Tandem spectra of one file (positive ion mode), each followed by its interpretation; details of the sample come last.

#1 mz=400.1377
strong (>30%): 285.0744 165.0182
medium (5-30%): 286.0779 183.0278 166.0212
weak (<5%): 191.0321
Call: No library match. Formula: undetermined. Elutes at 177 s.

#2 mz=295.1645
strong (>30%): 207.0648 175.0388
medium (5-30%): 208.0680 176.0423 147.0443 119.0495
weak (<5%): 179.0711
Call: [M+H]+ of C15H22N2O4, probably Sinapoylputrescine, COc1cc(C=CC(=O)NCCCCN)cc(OC)c1O. Estimated probability 0.77. Elutes at 125 s.
Peak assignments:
- 119.0495 = C8H7O+
- 147.0443 = C9H7O2+ coumaroyl acylium
- 207.0648 = C11H11O4+ loss of C4H12N2
Chance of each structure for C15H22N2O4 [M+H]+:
- Sinapoylputrescine, COc1cc(C=CC(=O)NCCCCN)cc(OC)c1O: 0.77
- something else: 0.23

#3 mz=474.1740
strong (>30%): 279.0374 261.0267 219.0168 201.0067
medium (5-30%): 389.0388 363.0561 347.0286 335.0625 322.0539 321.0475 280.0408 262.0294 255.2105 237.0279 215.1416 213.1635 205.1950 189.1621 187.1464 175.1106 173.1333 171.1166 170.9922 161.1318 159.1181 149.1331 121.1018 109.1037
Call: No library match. Formula: undetermined. By mass alone: 173.1333 C13H17+, 171.1166 C13H15+, 159.1181 C12H15+, 149.1331 C11H17+, 121.1018 C9H13+. Elutes at 218 s.

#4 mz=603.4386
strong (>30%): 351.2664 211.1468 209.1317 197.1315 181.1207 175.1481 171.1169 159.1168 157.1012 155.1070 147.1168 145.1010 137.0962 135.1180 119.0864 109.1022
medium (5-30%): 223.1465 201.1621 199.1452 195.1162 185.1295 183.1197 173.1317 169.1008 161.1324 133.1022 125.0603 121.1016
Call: Tentative composition C40H59O4+. Estimated probability 0.89. Elutes at 451 s.
Peak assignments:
- 109.1022 = C8H13+
- 119.0864 = C9H11+
- 121.1016 = C9H13+
- 125.0603 = C7H9O2+
- 133.1022 = C10H13+
- 135.1180 = C10H15+
- 137.0962 = C9H13O+
- 145.1010 = C11H13+
- 147.1168 = C11H15+
- 155.1070 = C9H15O2+
- 157.1012 = C12H13+
- 159.1168 = C12H15+
- 161.1324 = C12H17+
- 169.1008 = C13H13+
- 171.1169 = C13H15+
- 175.1481 = C13H19+
- 195.1162 = C15H15+

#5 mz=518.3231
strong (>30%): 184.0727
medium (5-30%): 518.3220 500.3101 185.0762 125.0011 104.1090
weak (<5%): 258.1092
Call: Ion C26H49NO7P+, likely [M+H]+ of C26H48NO7P; structure open. Estimated probability 0.88. Elutes at 317 s.
Peak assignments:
- 184.0727 = C5H15NO4P+
- 518.3220 = C26H49NO7P+ (precursor)

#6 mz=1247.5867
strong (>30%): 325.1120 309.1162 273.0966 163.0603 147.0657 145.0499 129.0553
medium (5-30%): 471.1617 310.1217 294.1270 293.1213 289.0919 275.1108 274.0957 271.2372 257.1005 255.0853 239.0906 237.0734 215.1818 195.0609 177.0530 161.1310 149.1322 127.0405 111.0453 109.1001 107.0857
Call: [M+H]+ of C56H94O30; a weak lead is C=CC(C)(CCC=C(C)CCC=C(C)CCC=C(C)COC1OC(COC2OC(C)C(O)C(O)C2O)C(OC2OC(C)C(OC3OC(CO)C(O)C(O)C3O)C(O)C2O)C(O)C1O)OC1OC(CO)C(O)C(O)C1OC1OC(CO)C(O)C(O)C1O or something close to it. Estimated probability 0.52. Elutes at 216 s.
Peak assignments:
- 107.0857 = C8H11+
- 111.0453 = C6H7O2+
- 129.0553 = C6H9O3+
- 145.0499 = C6H9O4+
- 147.0657 = C6H11O4+
- 149.1322 = C11H17+
- 163.0603 = C6H11O5+
- 239.0906 = C12H15O5+
- 273.0966 = C12H17O7+
- 289.0919 = C12H17O8+
- 325.1120 = C12H21O10+
- 471.1617 = C32H23O4+
Chance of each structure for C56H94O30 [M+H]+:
- C=CC(C)(CCC=C(C)CCC=C(C)CCC=C(C)COC1OC(COC2OC(C)C(O)C(O)C2O)C(O)C(OC2OC(C)C(O)C(O)C2O)C1OC1OC(CO)C(O)C(O)C1O)OC1OC(CO)C(O)C(O)C1OC1OC(CO)C(O)C(O)C1O: 0.30
- C=CC(C)(CCC=C(C)CCC=C(C)CCC=C(C)COC1OC(COC2OC(C)C(O)C(O)C2O)C(OC2OC(C)C(OC3OC(CO)C(O)C(O)C3O)C(O)C2O)C(O)C1O)OC1OC(CO)C(O)C(O)C1OC1OC(CO)C(O)C(O)C1O: 0.23
- C=CC(C)(CCC=C(C)CCC=C(C)CCC=C(C)COC1OC(COC2OC(C)C(O)C(O)C2O)C(OC2OC(C)C(O)C(O)C2O)C(O)C1O)OC1OC(CO)C(OC2OC(CO)C(O)C(O)C2O)C(O)C1OC1OC(CO)C(O)C(O)C1O: 0.06
- something else: 0.41

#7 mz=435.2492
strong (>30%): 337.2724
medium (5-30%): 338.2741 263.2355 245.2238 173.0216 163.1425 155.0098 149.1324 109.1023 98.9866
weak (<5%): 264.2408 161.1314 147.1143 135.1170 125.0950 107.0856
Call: Tentatively the lipid LPA 18:2 (C21H39O7P, [M+H]+). Estimated probability 0.56. Elutes at 354 s.
Peak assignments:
- 107.0856 = C8H11+
- 109.1023 = C8H13+
- 135.1170 = C10H15+
- 149.1324 = C11H17+
- 155.0098 = C3H8O5P+
- 173.0216 = C3H10O6P+
- 337.2724 = C21H37O3+ loss of H3PO4

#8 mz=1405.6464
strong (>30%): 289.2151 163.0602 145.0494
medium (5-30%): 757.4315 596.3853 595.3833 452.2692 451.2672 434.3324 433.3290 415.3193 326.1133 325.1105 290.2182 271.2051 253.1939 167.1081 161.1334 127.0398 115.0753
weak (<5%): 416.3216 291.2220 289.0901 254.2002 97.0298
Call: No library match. Formula: undetermined. By mass alone: 167.1081 C10H15O2+, 161.1334 C12H17+, 127.0398 C6H7O3+. Elutes at 188 s.

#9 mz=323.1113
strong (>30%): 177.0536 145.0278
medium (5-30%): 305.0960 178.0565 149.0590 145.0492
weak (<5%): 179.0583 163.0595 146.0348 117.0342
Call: Ion formula C16H19O7+; adduct and structure open. A better scan would help confirm this. Elutes at 247 s.

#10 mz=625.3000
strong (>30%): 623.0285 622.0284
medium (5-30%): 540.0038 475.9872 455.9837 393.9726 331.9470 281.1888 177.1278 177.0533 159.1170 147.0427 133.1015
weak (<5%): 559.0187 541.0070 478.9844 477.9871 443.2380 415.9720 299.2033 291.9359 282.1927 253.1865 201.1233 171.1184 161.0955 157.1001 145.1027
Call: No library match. Formula: undetermined. By mass alone: 159.1170 C12H15+, 133.1015 C10H13+. Elutes at 225 s.

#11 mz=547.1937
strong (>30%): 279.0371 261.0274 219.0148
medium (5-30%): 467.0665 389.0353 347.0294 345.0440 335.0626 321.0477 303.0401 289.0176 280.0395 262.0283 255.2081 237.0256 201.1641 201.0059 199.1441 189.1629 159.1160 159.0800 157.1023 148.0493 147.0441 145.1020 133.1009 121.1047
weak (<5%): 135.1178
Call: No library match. Formula: undetermined. By mass alone: 157.1023 C12H13+, 145.1020 C11H13+, 133.1009 C10H13+. Elutes at 239 s.

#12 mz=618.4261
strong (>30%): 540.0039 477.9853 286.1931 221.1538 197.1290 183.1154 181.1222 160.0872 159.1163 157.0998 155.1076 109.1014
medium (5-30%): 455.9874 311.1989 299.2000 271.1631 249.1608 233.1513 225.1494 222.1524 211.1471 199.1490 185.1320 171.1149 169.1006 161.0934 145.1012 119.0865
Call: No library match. Formula: undetermined. By mass alone: 159.1163 C12H15+, 155.1076 C9H15O2+, 145.1012 C11H13+, 119.0865 C9H11+, 109.1014 C8H13+. Elutes at 440 s.

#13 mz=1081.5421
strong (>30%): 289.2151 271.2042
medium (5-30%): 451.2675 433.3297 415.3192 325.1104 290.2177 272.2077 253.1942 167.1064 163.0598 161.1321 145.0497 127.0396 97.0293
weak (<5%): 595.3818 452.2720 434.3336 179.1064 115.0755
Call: Ion formula C51H85O24+; adduct and structure open. Elutes at 190 s.

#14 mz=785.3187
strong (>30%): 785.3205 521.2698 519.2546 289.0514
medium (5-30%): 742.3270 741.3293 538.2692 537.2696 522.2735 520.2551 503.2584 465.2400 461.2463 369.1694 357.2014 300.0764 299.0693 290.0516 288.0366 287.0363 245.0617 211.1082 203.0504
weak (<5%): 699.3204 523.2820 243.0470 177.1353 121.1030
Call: Ion C35H54NaO18+, likely [M+Na]+ of C35H54O18; structure open. Likely class: Prenol lipids. Estimated probability 0.87. Elutes at 196 s.
Peak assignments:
- 243.0470 = C8H12NaO7+
- 245.0617 = C17H9O2+
- 519.2546 = C26H40NaO9+
- 699.3204 = C32H52NaO15+ loss of C3H2O3
- 741.3293 = C34H54NaO16+ loss of CO2
- 785.3205 = C35H54NaO18+ (precursor)

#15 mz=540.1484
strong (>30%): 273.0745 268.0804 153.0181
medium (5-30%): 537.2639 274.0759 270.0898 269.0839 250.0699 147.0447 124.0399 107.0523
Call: Ion formula C27H26NO11+; adduct and structure open. Elutes at 214 s.

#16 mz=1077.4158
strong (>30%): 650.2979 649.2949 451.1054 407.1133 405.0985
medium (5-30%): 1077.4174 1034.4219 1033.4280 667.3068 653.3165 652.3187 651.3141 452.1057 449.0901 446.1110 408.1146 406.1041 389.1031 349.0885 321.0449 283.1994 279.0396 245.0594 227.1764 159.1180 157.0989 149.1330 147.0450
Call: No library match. Formula: undetermined. By mass alone: 159.1180 C12H15+, 149.1330 C11H17+. Elutes at 239 s.

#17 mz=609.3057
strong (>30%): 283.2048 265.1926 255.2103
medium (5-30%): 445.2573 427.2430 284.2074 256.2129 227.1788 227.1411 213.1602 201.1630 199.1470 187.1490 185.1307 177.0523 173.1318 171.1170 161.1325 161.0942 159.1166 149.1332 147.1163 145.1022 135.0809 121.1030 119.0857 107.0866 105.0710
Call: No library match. Formula: undetermined. By mass alone: 171.1170 C13H15+, 161.1325 C12H17+, 159.1166 C12H15+, 149.1332 C11H17+, 147.1163 C11H15+, 145.1022 C11H13+, 119.0857 C9H11+, 107.0866 C8H11+, 105.0710 C8H9+. Elutes at 239 s.

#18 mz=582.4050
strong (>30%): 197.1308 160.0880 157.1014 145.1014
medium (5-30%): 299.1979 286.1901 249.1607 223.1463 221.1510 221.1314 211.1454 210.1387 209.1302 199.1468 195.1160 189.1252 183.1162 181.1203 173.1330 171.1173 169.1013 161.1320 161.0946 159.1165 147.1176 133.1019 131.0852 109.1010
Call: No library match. Formula: undetermined. By mass alone: 173.1330 C13H17+, 171.1173 C13H15+, 169.1013 C13H13+, 159.1165 C12H15+, 157.1014 C12H13+, 147.1176 C11H15+, 145.1014 C11H13+, 133.1019 C10H13+, 131.0852 C10H11+, 109.1010 C8H13+. Elutes at 498 s.

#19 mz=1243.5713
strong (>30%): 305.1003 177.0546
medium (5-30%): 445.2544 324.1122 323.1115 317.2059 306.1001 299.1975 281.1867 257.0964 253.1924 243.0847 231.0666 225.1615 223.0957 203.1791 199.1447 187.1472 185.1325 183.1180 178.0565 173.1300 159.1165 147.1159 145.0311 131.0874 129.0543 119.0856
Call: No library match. Formula: undetermined. By mass alone: 159.1165 C12H15+, 119.0856 C9H11+. Elutes at 247 s.

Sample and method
Species: Capsicum annuum
Mass spectrometer: maXis
Preparation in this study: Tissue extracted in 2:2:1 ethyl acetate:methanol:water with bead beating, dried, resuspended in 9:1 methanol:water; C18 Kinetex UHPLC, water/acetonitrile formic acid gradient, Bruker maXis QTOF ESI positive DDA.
Material: fruit
Method: maXis QTOF, C18, positive mode
Data set: 3D Nightshade MaXis
